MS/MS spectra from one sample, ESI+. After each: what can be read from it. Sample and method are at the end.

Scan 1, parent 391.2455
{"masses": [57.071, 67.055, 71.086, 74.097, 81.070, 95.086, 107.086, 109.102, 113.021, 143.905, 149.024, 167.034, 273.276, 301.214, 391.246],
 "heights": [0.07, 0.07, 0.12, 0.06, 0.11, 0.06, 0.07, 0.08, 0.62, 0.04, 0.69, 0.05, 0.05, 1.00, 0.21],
 "label": ["C4H9+", "C5H7+", "C5H11+", "", "C6H9+", "C7H11+", "C8H11+", "C8H13+", "C3H6NaO3+", "", "C8H5O3+", "C8H7O4+", "", "C18H30NaO2+", "C21H36NaO5+ (precursor)"]}
Best ion formula, uncertain: C21H36NaO5+. This ion alone may not settle the call. (p = 0.54). RT 11.1 min.

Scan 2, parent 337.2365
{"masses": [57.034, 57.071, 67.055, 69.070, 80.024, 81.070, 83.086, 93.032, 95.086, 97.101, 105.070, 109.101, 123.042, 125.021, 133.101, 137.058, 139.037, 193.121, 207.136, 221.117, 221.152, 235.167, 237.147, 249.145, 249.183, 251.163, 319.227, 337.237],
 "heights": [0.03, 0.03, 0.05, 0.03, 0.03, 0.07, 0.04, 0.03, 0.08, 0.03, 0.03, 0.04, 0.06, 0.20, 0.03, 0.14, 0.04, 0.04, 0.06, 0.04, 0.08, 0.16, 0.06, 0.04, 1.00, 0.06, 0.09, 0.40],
 "label": ["", "", "C5H7+", "", "", "C6H9+", "C6H11+", "", "C7H11+", "", "", "", "C5H8NaO2+", "C4H6NaO3+", "", "C6H10NaO2+", "C5H8NaO3+", "", "C11H20NaO2+", "", "C12H22NaO2+", "C13H24NaO2+", "C12H22NaO3+", "", "C14H26NaO2+", "C13H24NaO3+", "", "C18H34NaO4+ (precursor)"]}
Best ion formula, uncertain: C18H34NaO4+. (p = 0.67). RT 11.1 min.

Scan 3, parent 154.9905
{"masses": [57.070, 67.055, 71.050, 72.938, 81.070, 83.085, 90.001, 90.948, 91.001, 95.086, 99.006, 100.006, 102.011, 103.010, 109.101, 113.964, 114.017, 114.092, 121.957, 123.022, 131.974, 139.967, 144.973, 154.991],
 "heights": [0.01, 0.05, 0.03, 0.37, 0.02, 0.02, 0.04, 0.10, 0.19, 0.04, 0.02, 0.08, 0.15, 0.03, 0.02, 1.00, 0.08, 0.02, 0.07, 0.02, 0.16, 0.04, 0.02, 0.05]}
Reads as iron adduct ion (FeC4H7N2O+). (p = 0.91). RT 11.1 min.

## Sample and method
Acquired on: Q Exactive
Sample metadata: material: Pickles; method: reverse phase C18, positive ESI, Q Exactive; extract: methanol-water 1:1
Dataset: Burger ingredients common human diet
